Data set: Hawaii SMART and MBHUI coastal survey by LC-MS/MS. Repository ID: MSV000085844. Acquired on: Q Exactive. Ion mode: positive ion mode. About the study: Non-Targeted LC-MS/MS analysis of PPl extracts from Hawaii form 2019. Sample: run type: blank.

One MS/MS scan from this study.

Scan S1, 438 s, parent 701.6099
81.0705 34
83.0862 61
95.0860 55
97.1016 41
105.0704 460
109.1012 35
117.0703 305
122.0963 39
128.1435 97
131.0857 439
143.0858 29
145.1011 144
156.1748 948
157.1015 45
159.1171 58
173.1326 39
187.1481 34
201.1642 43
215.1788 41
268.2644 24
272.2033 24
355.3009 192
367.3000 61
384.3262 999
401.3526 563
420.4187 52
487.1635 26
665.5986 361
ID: Small ions: 159.1171 C12H15+, 131.0857 C10H11+, 128.1435 C8H18N+, 117.0703 C9H9+, 105.0704 C8H9+, 95.0860 C7H11+, 83.0862 C6H11+.
